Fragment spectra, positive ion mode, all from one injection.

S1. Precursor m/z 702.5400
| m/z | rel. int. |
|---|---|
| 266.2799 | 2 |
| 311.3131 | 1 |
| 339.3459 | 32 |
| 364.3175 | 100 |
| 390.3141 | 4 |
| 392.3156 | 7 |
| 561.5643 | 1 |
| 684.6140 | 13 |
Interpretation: Tentative composition C39H77NO7P+. This scan alone may not settle the call. Observed at 58.5 min.

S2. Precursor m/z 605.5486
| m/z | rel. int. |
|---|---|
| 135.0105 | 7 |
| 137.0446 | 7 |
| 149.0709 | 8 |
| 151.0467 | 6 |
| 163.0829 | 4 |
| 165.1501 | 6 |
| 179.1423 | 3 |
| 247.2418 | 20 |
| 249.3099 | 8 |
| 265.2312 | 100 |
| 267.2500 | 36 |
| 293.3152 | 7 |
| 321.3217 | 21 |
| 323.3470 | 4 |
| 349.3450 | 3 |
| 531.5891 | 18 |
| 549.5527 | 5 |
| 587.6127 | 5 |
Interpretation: Tentative composition C39H73O4+. Much of the strong signal is not assigned to this ion. Observed at 58.5 min.

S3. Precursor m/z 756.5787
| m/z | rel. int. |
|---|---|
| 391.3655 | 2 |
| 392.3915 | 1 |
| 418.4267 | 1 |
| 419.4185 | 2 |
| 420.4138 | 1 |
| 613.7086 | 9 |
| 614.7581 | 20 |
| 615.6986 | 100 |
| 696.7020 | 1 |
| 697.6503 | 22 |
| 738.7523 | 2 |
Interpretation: Tentative composition C43H81NO7P+. The selected precursor is its M+2 isotope peak. Observed at 58.6 min.

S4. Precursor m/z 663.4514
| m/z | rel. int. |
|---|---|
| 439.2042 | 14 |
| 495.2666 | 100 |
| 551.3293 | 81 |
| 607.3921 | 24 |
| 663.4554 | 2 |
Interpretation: Likely Tris(2,4-di-tert-butylphenyl)phosphate, CC(C)(C)c1ccc(OP(=O)(Oc2ccc(C(C)(C)C)cc2C(C)(C)C)Oc2ccc(C(C)(C)C)cc2C(C)(C)C)c(C(C)(C)C)c1 or a close isomer (C42H63O4P, [M+H]+). Likely class: Organic phosphoric acids and derivatives. Confidence 0.75. Observed at 58.7 min.
Possible structures for C42H63O4P [M+H]+ (probability): Tris(2,4-di-tert-butylphenyl)phosphate, CC(C)(C)c1ccc(OP(=O)(Oc2ccc(C(C)(C)C)cc2C(C)(C)C)Oc2ccc(C(C)(C)C)cc2C(C)(C)C)c(C(C)(C)C)c1 (40%) | tris(3,5-ditert-butylphenyl) phosphate, CC(C)(C)c1cc(OP(=O)(Oc2cc(C(C)(C)C)cc(C(C)(C)C)c2)Oc2cc(C(C)(C)C)cc(C(C)(C)C)c2)cc(C(C)(C)C)c1 (4%) | something else (56%)

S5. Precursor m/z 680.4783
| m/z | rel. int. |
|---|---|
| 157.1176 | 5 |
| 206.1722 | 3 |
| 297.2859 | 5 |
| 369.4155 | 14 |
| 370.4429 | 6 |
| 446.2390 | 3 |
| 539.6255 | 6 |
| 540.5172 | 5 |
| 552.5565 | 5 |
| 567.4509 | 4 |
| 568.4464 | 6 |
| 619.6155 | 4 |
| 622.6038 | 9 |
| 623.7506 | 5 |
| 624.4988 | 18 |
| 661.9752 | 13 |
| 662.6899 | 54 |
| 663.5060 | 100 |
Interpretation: Tentative composition C42H67NO4P+. Another ion of the same compound would help confirm this. Much of the strong signal is not assigned to this ion. Observed at 58.7 min.

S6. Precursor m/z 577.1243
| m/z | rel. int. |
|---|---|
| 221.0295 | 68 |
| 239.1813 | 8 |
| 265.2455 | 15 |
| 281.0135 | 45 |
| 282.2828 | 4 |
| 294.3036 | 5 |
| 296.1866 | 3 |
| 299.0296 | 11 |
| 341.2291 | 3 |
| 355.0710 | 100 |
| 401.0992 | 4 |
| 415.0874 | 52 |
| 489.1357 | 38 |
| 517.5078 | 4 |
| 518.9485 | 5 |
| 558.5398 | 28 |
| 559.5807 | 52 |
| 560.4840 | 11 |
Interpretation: Likely siloxane background ion. This scan alone may not settle the call. Confidence 0.93. Observed at 58.7 min.

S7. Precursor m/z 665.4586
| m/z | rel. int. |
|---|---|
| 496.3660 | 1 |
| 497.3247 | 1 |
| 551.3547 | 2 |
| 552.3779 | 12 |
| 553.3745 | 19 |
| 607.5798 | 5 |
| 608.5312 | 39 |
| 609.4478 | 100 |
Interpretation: Tentative composition C42H64O4P+. The selected precursor is its M+2 isotope peak. Observed at 58.7 min.

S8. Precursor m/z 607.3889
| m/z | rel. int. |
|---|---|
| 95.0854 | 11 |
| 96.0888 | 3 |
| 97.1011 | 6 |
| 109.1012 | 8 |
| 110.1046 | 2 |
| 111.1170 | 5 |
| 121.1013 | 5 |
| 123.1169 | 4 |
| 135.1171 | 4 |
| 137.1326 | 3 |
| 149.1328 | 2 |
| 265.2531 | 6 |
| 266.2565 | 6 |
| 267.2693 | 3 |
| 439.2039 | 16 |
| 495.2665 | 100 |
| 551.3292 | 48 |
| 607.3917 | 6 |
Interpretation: C38H56O4P+; most likely C38H55O4P as [M+H]+. No structure assigned. Confidence 0.81. Observed at 58.7 min.
Possible structures for C38H55O4P [M+H]+ (probability): CC(C)(C)c1ccc(OP(=O)(Oc2ccc(C(C)(C)C)cc2C(C)(C)C)Oc2ccc(C(C)(C)C)cc2C(C)(C)C)cc1 (in silico) (15%) | (2-tert-butylphenyl) bis(2,4-ditert-butylphenyl) phosphate, CC(C)(C)c1ccc(OP(=O)(Oc2ccccc2C(C)(C)C)Oc2ccc(C(C)(C)C)cc2C(C)(C)C)c(C(C)(C)C)c1 (6%) | something else (79%)

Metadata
Species: Homo sapiens
Acquired on: LTQ Orbitrap Velos
Study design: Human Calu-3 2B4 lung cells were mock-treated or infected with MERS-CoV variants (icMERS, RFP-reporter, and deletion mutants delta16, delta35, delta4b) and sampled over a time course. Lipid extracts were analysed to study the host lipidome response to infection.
Sample metadata: treatment: mock infection; material: Calu-3 2B4 cells; time: 0 hours; method: lipidomics, positive mode
Title: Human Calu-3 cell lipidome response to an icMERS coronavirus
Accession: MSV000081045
